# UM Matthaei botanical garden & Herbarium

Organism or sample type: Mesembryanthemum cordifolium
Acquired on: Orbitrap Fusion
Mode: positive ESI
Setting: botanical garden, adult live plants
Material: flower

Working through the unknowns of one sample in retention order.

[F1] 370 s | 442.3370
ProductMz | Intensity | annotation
57.034 | 71 | C3H5O+
59.050 | 1000 | C3H7O+
99.081 | 24 | 
101.096 | 32 | 
115.076 | 54 | C6H11O2+
117.091 | 633 | C6H13O2+
175.133 | 209 | C9H19O3+
233.174 | 55 | C12H25O4+
251.184 | 21 | 
425.310 | 45 | C21H45O8+ (NH3 lost)
ID: Likely PPG (7), CC(O)COC(C)COC(C)COC(C)COC(C)COC(C)COC(C)CO (C21H44O8, [M+NH4]+).
Ranked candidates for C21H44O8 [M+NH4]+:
PPG (7), CC(O)COC(C)COC(C)COC(C)COC(C)COC(C)COC(C)CO, p=86%
CC(O)COCC(C)OCC(C)OCC(C)OCC(C)OCC(C)OCC(C)O, p=3%
other, p=11%

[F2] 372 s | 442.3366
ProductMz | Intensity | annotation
57.034 | 60 | C3H5O+
59.050 | 1000 | C3H7O+
99.081 | 21 | 
115.075 | 46 | C6H11O2+
117.091 | 601 | C6H13O2+
175.133 | 245 | C9H19O3+
233.174 | 62 | C12H25O4+
269.985 | 23 | 
425.311 | 43 | C21H45O8+ (NH3 lost)
ID: Likely PPG (7), CC(O)COC(C)COC(C)COC(C)COC(C)COC(C)COC(C)CO (C21H44O8, [M+NH4]+). Likely class: Organooxygen compounds.
Ranked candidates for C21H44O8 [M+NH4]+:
PPG (7), CC(O)COC(C)COC(C)COC(C)COC(C)COC(C)COC(C)CO, p=86%
CC(O)COCC(C)OCC(C)OCC(C)OCC(C)OCC(C)OCC(C)O, p=3%
other, p=11%

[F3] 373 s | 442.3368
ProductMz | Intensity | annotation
57.034 | 86 | C3H5O+
59.050 | 1000 | C3H7O+
101.096 | 36 | 
115.076 | 53 | C6H11O2+
117.091 | 553 | C6H13O2+
149.145 | 23 | 
175.133 | 182 | C9H19O3+
233.175 | 63 | C12H25O4+
346.737 | 26 | 
381.910 | 25 | 
ID: Likely PPG (7), CC(O)COC(C)COC(C)COC(C)COC(C)COC(C)COC(C)CO (C21H44O8, [M+NH4]+). Likely class: Organooxygen compounds.
Ranked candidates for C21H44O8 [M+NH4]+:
PPG (7), CC(O)COC(C)COC(C)COC(C)COC(C)COC(C)COC(C)CO, p=86%
CC(O)COCC(C)OCC(C)OCC(C)OCC(C)OCC(C)OCC(C)O, p=3%
other, p=11%

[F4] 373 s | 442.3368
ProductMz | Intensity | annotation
57.034 | 90 | C3H5O+
59.050 | 1000 | C3H7O+
115.075 | 77 | C6H11O2+
117.091 | 655 | C6H13O2+
175.132 | 234 | C9H19O3+
233.174 | 86 | C12H25O4+
233.785 | 41 | 
337.416 | 40 | 
425.308 | 54 | 
440.475 | 37 | 
ID: Likely PPG (7), CC(O)COC(C)COC(C)COC(C)COC(C)COC(C)COC(C)CO (C21H44O8, [M+NH4]+).
Ranked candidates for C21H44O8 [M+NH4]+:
PPG (7), CC(O)COC(C)COC(C)COC(C)COC(C)COC(C)COC(C)CO, p=86%
CC(O)COCC(C)OCC(C)OCC(C)OCC(C)OCC(C)OCC(C)O, p=3%
other, p=11%

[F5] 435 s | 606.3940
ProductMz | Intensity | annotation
119.086 | 60 | C9H11+
121.101 | 86 | C9H13+
133.102 | 58 | C10H13+
145.102 | 102 | C11H13+
157.101 | 57 | C12H13+
183.117 | 77 | C14H15+
230.118 | 126 | C14H16NO2+
244.134 | 144 | C15H18NO2+
268.135 | 67 | C14H22NO2S+
308.164 | 58 | 
427.757 | 57 | 
514.331 | 560 | C26H48N3O5S+ (C7H8 lost)
588.383 | 66 | C33H54N3O4S+ (H2O lost)
606.393 | 1000 | precursor
ID: Ion formula probably C33H56N3O5S+.

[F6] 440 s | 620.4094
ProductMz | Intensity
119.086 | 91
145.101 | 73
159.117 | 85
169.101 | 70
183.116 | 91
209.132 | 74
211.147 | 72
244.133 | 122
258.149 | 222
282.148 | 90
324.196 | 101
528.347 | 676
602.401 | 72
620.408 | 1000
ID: Mass differences fit H2O to 602.401. Candidate ion formulas, none certain: C42H54NO3+ (score 0.68, explains 96%). If C42H54NO3+: peaks explained: 602.401 C42H52NO2+, 528.347 C35H46NO3+, 324.196 C21H26NO2+, 282.148 C18H20NO2+, 258.149 C16H20NO2+, 244.133 C15H18NO2+, 209.132 C16H17+, 183.116 C14H15+, 169.101 C13H13+, 159.117 C12H15+, 145.101 C11H13+, 119.086 C9H11+.

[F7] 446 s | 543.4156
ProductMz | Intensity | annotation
60.045 | 248 | C2H6NO+
99.003 | 50 | 
149.882 | 50 | 
184.989 | 46 | 
228.136 | 62 | 
246.149 | 1000 | C15H20NO2+
280.263 | 284 | C18H34NO+
298.273 | 351 | C18H36NO2+
329.812 | 65 | 
337.410 | 77 | 
543.415 | 870 | precursor
ID: Ion formula probably C33H55N2O4+.

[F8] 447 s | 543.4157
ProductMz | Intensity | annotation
57.904 | 54 | 
60.045 | 287 | C2H6NO+
137.958 | 64 | 
168.039 | 76 | 
190.205 | 64 | 
203.149 | 71 | 
224.252 | 65 | 
246.148 | 1000 | C15H20NO2+
280.263 | 220 | C18H34NO+
298.273 | 320 | C18H36NO2+
363.449 | 68 | 
530.441 | 73 | 
543.415 | 739 | precursor
ID: Ion formula probably C33H55N2O4+.

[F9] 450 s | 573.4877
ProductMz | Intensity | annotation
81.070 | 106 | C6H9+
83.086 | 49 | C6H11+
85.102 | 36 | C6H13+
93.070 | 65 | C7H9+
95.086 | 158 | C7H11+
97.102 | 78 | C7H13+
105.070 | 35 | C8H9+
107.086 | 54 | C8H11+
109.101 | 72 | C8H13+
111.117 | 35 | C8H15+
121.101 | 61 | C9H13+
135.117 | 71 | C10H15+
239.237 | 61 | C16H31O+
573.488 | 1000 | precursor
ID: Ion formula probably C37H65O4+.

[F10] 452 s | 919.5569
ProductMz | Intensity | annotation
142.900 | 52 | 
466.790 | 59 | 
581.239 | 923 | C33H33N4O6+
591.221 | 79 | 
605.240 | 131 | C35H33N4O6+
609.233 | 65 | C34H33N4O7+
623.247 | 178 | C35H35N4O7+
639.237 | 92 | 
640.251 | 236 | C35H36N4O8+•
641.260 | 1000 | C35H37N4O8+
706.756 | 67 | 
747.193 | 62 | 
919.552 | 261 | precursor
ID: Likely formula C55H74N4O8 ([M+H]+, ion C55H75N4O8+).
Ranked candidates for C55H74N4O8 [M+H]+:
CCC1=C(C=O)c2cc3[nH]c(cc4nc(c5c6[nH]c(cc1n2)c(C)c6C(=O)C5C(=O)OC)C(CCC(=O)OCC=C(C)CCCC(C)CCCC(C)CCCC(C)C)C4C)c(C)c3C(O)CO (in silico), p=12%
CCC1=C(C)C2=CC3=NC(=C(C)C3=C(C)O)C=C3NC(=C4C5=NC(=CC1=N2)C(C)=C5C(=O)OC4(O)C(=O)OC)C(CCC(=O)OCC=C(C)CCCC(C)CCCC(C)CCCC(C)C)C3C, p=6%
other, p=82%

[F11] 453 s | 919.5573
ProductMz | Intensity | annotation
125.145 | 59 | 
581.239 | 858 | C33H33N4O6+
605.239 | 211 | C35H33N4O6+
609.235 | 63 | C34H33N4O7+
613.266 | 64 | C34H37N4O7+
623.247 | 174 | 
640.251 | 270 | C35H36N4O8+•
641.260 | 1000 | C35H37N4O8+
698.824 | 67 | 
759.051 | 75 | 
891.557 | 99 | 
919.547 | 305 | 
ID: Likely formula C55H74N4O8 ([M+H]+, ion C55H75N4O8+).
Ranked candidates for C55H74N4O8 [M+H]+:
CCC1=C(C=O)c2cc3[nH]c(cc4nc(c5c6[nH]c(cc1n2)c(C)c6C(=O)C5C(=O)OC)C(CCC(=O)OCC=C(C)CCCC(C)CCCC(C)CCCC(C)C)C4C)c(C)c3C(O)CO (in silico), p=12%
CCC1=C(C)C2=CC3=NC(=C(C)C3=C(C)O)C=C3NC(=C4C5=NC(=CC1=N2)C(C)=C5C(=O)OC4(O)C(=O)OC)C(CCC(=O)OCC=C(C)CCCC(C)CCCC(C)CCCC(C)C)C3C, p=6%
other, p=82%

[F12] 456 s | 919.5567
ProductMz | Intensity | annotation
325.000 | 36 | 
403.936 | 34 | 
563.225 | 105 | C30H33N3O8+•
581.239 | 899 | C33H33N4O6+
591.229 | 37 | 
595.252 | 37 | 
605.238 | 118 | C35H33N4O6+
609.234 | 85 | C34H33N4O7+
613.265 | 47 | C34H37N4O7+
623.250 | 139 | C35H35N4O7+
640.250 | 171 | 
641.260 | 1000 | C35H37N4O8+
891.564 | 81 | C54H75N4O7+ (CO lost)
919.556 | 271 | precursor
ID: Likely formula C55H74N4O8 ([M+H]+, ion C55H75N4O8+).
Ranked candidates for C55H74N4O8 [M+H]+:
CCC1=C(C=O)c2cc3[nH]c(cc4nc(c5c6[nH]c(cc1n2)c(C)c6C(=O)C5C(=O)OC)C(CCC(=O)OCC=C(C)CCCC(C)CCCC(C)CCCC(C)C)C4C)c(C)c3C(O)CO (in silico), p=12%
CCC1=C(C)C2=CC3=NC(=C(C)C3=C(C)O)C=C3NC(=C4C5=NC(=CC1=N2)C(C)=C5C(=O)OC4(O)C(=O)OC)C(CCC(=O)OCC=C(C)CCCC(C)CCCC(C)CCCC(C)C)C3C, p=6%
other, p=82%

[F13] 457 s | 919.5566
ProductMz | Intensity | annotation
69.071 | 26 | 
100.909 | 26 | 
563.233 | 57 | 
581.239 | 807 | C33H33N4O6+
595.258 | 37 | 
605.242 | 148 | C35H33N4O6+
609.231 | 61 | 
613.267 | 62 | C34H37N4O7+
623.255 | 118 | C37H37NO8+•
640.251 | 203 | C35H36N4O8+•
641.259 | 1000 | C35H37N4O8+
891.568 | 51 | C54H75N4O7+ (CO lost)
901.520 | 32 | 
919.554 | 245 | precursor
ID: Likely formula C55H74N4O8 ([M+H]+, ion C55H75N4O8+).
Ranked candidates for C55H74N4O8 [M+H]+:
CCC1=C(C=O)c2cc3[nH]c(cc4nc(c5c6[nH]c(cc1n2)c(C)c6C(=O)C5C(=O)OC)C(CCC(=O)OCC=C(C)CCCC(C)CCCC(C)CCCC(C)C)C4C)c(C)c3C(O)CO (in silico), p=12%
CCC1=C(C)C2=CC3=NC(=C(C)C3=C(C)O)C=C3NC(=C4C5=NC(=CC1=N2)C(C)=C5C(=O)OC4(O)C(=O)OC)C(CCC(=O)OCC=C(C)CCCC(C)CCCC(C)CCCC(C)C)C3C, p=6%
other, p=82%

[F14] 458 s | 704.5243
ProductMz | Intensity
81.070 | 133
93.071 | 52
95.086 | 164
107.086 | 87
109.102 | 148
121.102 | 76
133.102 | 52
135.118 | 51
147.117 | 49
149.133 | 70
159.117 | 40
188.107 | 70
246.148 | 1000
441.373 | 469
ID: Candidate ion formulas, none certain: C38H75NO8P+ (score 0.51, explains 100%); C45H70NO5+ (score 0.35, explains 100%). If right, neutral C38H74NO8P, [M+H]+. If C38H75NO8P+: fragments: 246.148 C15H20NO2+, 188.107 C12H14NO+, 159.117 C12H15+, 149.133 C11H17+, 147.117 C11H15+, 135.118 C10H15+, 133.102 C10H13+, 121.102 C9H13+, 109.102 C8H13+, 107.086 C8H11+, 95.086 C7H11+, 93.071 C7H9+, 81.070 C6H9+.

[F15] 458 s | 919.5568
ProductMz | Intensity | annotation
563.228 | 64 | C33H31N4O5+
580.224 | 22 | 
581.238 | 888 | C33H33N4O6+
595.251 | 37 | 
605.240 | 167 | C35H33N4O6+
609.234 | 62 | C34H33N4O7+
613.263 | 32 | 
622.237 | 31 | 
623.246 | 89 | 
627.607 | 22 | 
640.251 | 228 | C35H36N4O8+•
641.259 | 1000 | C35H37N4O8+
891.561 | 87 | C54H75N4O7+ (CO lost)
919.555 | 220 | precursor
ID: Likely formula C55H74N4O8 ([M+H]+, ion C55H75N4O8+).
Ranked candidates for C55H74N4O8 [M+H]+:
CCC1=C(C=O)c2cc3[nH]c(cc4nc(c5c6[nH]c(cc1n2)c(C)c6C(=O)C5C(=O)OC)C(CCC(=O)OCC=C(C)CCCC(C)CCCC(C)CCCC(C)C)C4C)c(C)c3C(O)CO (in silico), p=12%
CCC1=C(C)C2=CC3=NC(=C(C)C3=C(C)O)C=C3NC(=C4C5=NC(=CC1=N2)C(C)=C5C(=O)OC4(O)C(=O)OC)C(CCC(=O)OCC=C(C)CCCC(C)CCCC(C)CCCC(C)C)C3C, p=6%
other, p=82%

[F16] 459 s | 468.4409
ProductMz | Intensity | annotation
62.061 | 72 | C2H8NO+
85.065 | 29 | C5H9O+
102.092 | 27 | C5H12NO+
123.117 | 25 | 
184.169 | 14 | 
311.294 | 165 | C20H39O2+
328.321 | 100 | C20H42NO2+
368.352 | 661 | C23H46NO2+
412.377 | 21 | 
468.440 | 1000 | precursor
ID: Likely CCCCCCCCCCCCCCCCCC(=O)OCCN1C(C)(C)CC(O)CC1(C)C or a close isomer (C29H57NO3, [M+H]+).
Ranked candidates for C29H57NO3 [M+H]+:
CCCCCCCCCCCCCCCCCC(=O)OCCN1C(C)(C)CC(O)CC1(C)C, p=71%
other, p=29%

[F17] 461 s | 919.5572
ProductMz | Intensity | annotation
563.229 | 53 | C33H31N4O5+
581.238 | 905 | C33H33N4O6+
591.222 | 31 | 
595.251 | 41 | 
605.239 | 157 | C35H33N4O6+
609.234 | 52 | C34H33N4O7+
613.268 | 24 | 
622.241 | 22 | 
623.249 | 121 | C35H35N4O7+
640.251 | 205 | C35H36N4O8+•
641.259 | 1000 | C35H37N4O8+
891.561 | 77 | C54H75N4O7+ (CO lost)
919.553 | 209 | precursor
ID: Likely formula C55H74N4O8 ([M+H]+, ion C55H75N4O8+).
Ranked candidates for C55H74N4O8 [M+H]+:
CCC1=C(C=O)c2cc3[nH]c(cc4nc(c5c6[nH]c(cc1n2)c(C)c6C(=O)C5C(=O)OC)C(CCC(=O)OCC=C(C)CCCC(C)CCCC(C)CCCC(C)C)C4C)c(C)c3C(O)CO (in silico), p=12%
CCC1=C(C)C2=CC3=NC(=C(C)C3=C(C)O)C=C3NC(=C4C5=NC(=CC1=N2)C(C)=C5C(=O)OC4(O)C(=O)OC)C(CCC(=O)OCC=C(C)CCCC(C)CCCC(C)CCCC(C)C)C3C, p=6%
other, p=82%

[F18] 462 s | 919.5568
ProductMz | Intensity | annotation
563.223 | 44 | 
581.239 | 871 | C33H33N4O6+
595.252 | 44 | 
605.239 | 122 | C35H33N4O6+
609.234 | 65 | C34H33N4O7+
613.264 | 56 | C34H37N4O7+
623.248 | 95 | C35H35N4O7+
640.251 | 207 | C35H36N4O8+•
641.259 | 1000 | C35H37N4O8+
891.556 | 93 | 
901.547 | 20 | 
919.555 | 212 | precursor
ID: Likely formula C55H74N4O8 ([M+H]+, ion C55H75N4O8+).
Ranked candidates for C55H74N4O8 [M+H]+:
CCC1=C(C=O)c2cc3[nH]c(cc4nc(c5c6[nH]c(cc1n2)c(C)c6C(=O)C5C(=O)OC)C(CCC(=O)OCC=C(C)CCCC(C)CCCC(C)CCCC(C)C)C4C)c(C)c3C(O)CO (in silico), p=12%
CCC1=C(C)C2=CC3=NC(=C(C)C3=C(C)O)C=C3NC(=C4C5=NC(=CC1=N2)C(C)=C5C(=O)OC4(O)C(=O)OC)C(CCC(=O)OCC=C(C)CCCC(C)CCCC(C)CCCC(C)C)C3C, p=6%
other, p=82%

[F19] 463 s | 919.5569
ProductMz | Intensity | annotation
563.230 | 53 | C33H31N4O5+
580.229 | 24 | 
581.239 | 858 | C33H33N4O6+
595.253 | 61 | C34H35N4O6+
605.237 | 149 | C35H33N4O6+
609.230 | 68 | 
613.266 | 56 | C34H37N4O7+
623.250 | 122 | C35H35N4O7+
640.250 | 208 | C35H36N4O8+•
641.259 | 1000 | C35H37N4O8+
891.564 | 67 | C54H75N4O7+ (CO lost)
919.556 | 188 | precursor
ID: Likely formula C55H74N4O8 ([M+H]+, ion C55H75N4O8+).
Ranked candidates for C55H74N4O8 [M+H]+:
CCC1=C(C=O)c2cc3[nH]c(cc4nc(c5c6[nH]c(cc1n2)c(C)c6C(=O)C5C(=O)OC)C(CCC(=O)OCC=C(C)CCCC(C)CCCC(C)CCCC(C)C)C4C)c(C)c3C(O)CO (in silico), p=12%
CCC1=C(C)C2=CC3=NC(=C(C)C3=C(C)O)C=C3NC(=C4C5=NC(=CC1=N2)C(C)=C5C(=O)OC4(O)C(=O)OC)C(CCC(=O)OCC=C(C)CCCC(C)CCCC(C)CCCC(C)C)C3C, p=6%
other, p=82%

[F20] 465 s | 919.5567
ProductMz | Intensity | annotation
553.249 | 27 | 
563.227 | 45 | 
581.239 | 898 | C33H33N4O6+
591.221 | 27 | 
595.258 | 37 | 
605.238 | 168 | C35H33N4O6+
609.231 | 64 | 
613.266 | 62 | C34H37N4O7+
622.241 | 25 | 
623.248 | 150 | C35H35N4O7+
640.252 | 245 | C35H36N4O8+•
641.260 | 1000 | C35H37N4O8+
891.558 | 72 | 
919.555 | 268 | precursor
ID: Likely formula C55H74N4O8 ([M+H]+, ion C55H75N4O8+).
Ranked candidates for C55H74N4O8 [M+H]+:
CCC1=C(C=O)c2cc3[nH]c(cc4nc(c5c6[nH]c(cc1n2)c(C)c6C(=O)C5C(=O)OC)C(CCC(=O)OCC=C(C)CCCC(C)CCCC(C)CCCC(C)C)C4C)c(C)c3C(O)CO (in silico), p=12%
CCC1=C(C)C2=CC3=NC(=C(C)C3=C(C)O)C=C3NC(=C4C5=NC(=CC1=N2)C(C)=C5C(=O)OC4(O)C(=O)OC)C(CCC(=O)OCC=C(C)CCCC(C)CCCC(C)CCCC(C)C)C3C, p=6%
other, p=82%

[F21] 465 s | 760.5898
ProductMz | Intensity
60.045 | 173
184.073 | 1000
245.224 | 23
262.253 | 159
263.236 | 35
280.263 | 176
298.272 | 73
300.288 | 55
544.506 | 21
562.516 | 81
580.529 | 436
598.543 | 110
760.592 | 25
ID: Mass differences fit C6H12O6 to 580.529. Low-mass fragments fit 60.045 C2H6NO+. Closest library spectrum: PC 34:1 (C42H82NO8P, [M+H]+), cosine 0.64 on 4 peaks; too weak to name it.

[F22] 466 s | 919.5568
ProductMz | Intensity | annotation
563.230 | 61 | C33H31N4O5+
581.238 | 928 | C33H33N4O6+
591.222 | 28 | 
595.256 | 52 | C34H35N4O6+
605.239 | 160 | C35H33N4O6+
609.234 | 89 | C34H33N4O7+
613.268 | 51 | C34H37N4O7+
622.245 | 32 | 
623.249 | 138 | C35H35N4O7+
640.253 | 238 | C35H36N4O8+•
641.260 | 1000 | C35H37N4O8+
891.557 | 82 | 
901.545 | 30 | 
919.556 | 219 | precursor
ID: Likely formula C55H74N4O8 ([M+H]+, ion C55H75N4O8+). Likely class: Tetrapyrroles and derivatives.
Ranked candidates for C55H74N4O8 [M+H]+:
CCC1=C(C=O)c2cc3[nH]c(cc4nc(c5c6[nH]c(cc1n2)c(C)c6C(=O)C5C(=O)OC)C(CCC(=O)OCC=C(C)CCCC(C)CCCC(C)CCCC(C)C)C4C)c(C)c3C(O)CO (in silico), p=12%
CCC1=C(C)C2=CC3=NC(=C(C)C3=C(C)O)C=C3NC(=C4C5=NC(=CC1=N2)C(C)=C5C(=O)OC4(O)C(=O)OC)C(CCC(=O)OCC=C(C)CCCC(C)CCCC(C)CCCC(C)C)C3C, p=6%
other, p=82%

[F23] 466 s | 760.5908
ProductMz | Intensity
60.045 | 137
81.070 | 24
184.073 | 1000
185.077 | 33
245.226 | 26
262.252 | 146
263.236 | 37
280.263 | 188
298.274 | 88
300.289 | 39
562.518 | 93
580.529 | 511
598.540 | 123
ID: Mass differences fit C6H10O5 to 598.540, C6H12O6 to 580.529. Low-mass fragments fit 60.045 C2H6NO+.

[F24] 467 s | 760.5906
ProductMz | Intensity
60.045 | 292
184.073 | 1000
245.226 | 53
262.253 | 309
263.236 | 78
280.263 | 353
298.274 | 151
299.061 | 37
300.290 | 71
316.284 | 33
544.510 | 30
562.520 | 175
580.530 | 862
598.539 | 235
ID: Mass differences fit C6H10O5 to 598.539, C6H12O6 to 580.530. Low-mass fragments fit 60.045 C2H6NO+.

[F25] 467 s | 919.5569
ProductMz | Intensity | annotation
325.001 | 34 | 
563.230 | 44 | C33H31N4O5+
581.238 | 806 | C33H33N4O6+
595.249 | 42 | 
605.237 | 186 | 
609.236 | 79 | C34H33N4O7+
613.262 | 49 | 
623.248 | 122 | C35H35N4O7+
640.250 | 203 | C35H36N4O8+•
641.260 | 1000 | C35H37N4O8+
643.823 | 26 | 
891.557 | 33 | 
912.798 | 24 | 
919.556 | 195 | precursor
ID: Likely formula C55H74N4O8 ([M+H]+, ion C55H75N4O8+).
Ranked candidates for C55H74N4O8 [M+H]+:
CCC1=C(C=O)c2cc3[nH]c(cc4nc(c5c6[nH]c(cc1n2)c(C)c6C(=O)C5C(=O)OC)C(CCC(=O)OCC=C(C)CCCC(C)CCCC(C)CCCC(C)C)C4C)c(C)c3C(O)CO (in silico), p=12%
CCC1=C(C)C2=CC3=NC(=C(C)C3=C(C)O)C=C3NC(=C4C5=NC(=CC1=N2)C(C)=C5C(=O)OC4(O)C(=O)OC)C(CCC(=O)OCC=C(C)CCCC(C)CCCC(C)CCCC(C)C)C3C, p=6%
other, p=82%

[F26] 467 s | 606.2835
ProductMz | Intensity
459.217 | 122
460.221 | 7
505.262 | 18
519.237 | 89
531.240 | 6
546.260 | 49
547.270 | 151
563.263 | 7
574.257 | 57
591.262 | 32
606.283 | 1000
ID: Mass differences fit CH4O to 574.257. Candidate ion formulas, none certain: C31H45NO9P+ (score 0.08, explains 100%).

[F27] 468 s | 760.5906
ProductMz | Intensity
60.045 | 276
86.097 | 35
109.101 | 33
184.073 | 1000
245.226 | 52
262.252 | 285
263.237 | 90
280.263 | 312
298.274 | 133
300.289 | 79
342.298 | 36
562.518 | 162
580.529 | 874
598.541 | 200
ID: Mass differences fit C6H10O5 to 598.541, C6H12O6 to 580.529. Low-mass fragments fit 60.045 C2H6NO+.

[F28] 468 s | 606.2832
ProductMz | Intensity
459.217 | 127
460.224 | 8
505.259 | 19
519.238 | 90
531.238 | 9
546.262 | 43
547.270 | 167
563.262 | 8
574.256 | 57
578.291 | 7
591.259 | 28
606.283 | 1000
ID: Mass differences fit CH4O to 574.256, C2H4O2 to 546.262. Candidate ion formulas, none certain: C31H45NO9P+ (score 0.12, explains 96%).

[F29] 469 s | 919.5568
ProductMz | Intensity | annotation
385.099 | 29 | 
527.742 | 27 | 
563.225 | 48 | 
581.239 | 910 | C33H33N4O6+
581.331 | 46 | 
591.224 | 36 | 
605.241 | 223 | C35H33N4O6+
609.235 | 76 | C34H33N4O7+
613.267 | 56 | C34H37N4O7+
623.249 | 126 | C35H35N4O7+
640.252 | 252 | C35H36N4O8+•
641.259 | 1000 | C35H37N4O8+
891.555 | 40 | 
919.555 | 200 | precursor
ID: Likely formula C55H74N4O8 ([M+H]+, ion C55H75N4O8+).
Ranked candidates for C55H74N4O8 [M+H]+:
CCC1=C(C=O)c2cc3[nH]c(cc4nc(c5c6[nH]c(cc1n2)c(C)c6C(=O)C5C(=O)OC)C(CCC(=O)OCC=C(C)CCCC(C)CCCC(C)CCCC(C)C)C4C)c(C)c3C(O)CO (in silico), p=12%
CCC1=C(C)C2=CC3=NC(=C(C)C3=C(C)O)C=C3NC(=C4C5=NC(=CC1=N2)C(C)=C5C(=O)OC4(O)C(=O)OC)C(CCC(=O)OCC=C(C)CCCC(C)CCCC(C)CCCC(C)C)C3C, p=6%
other, p=82%
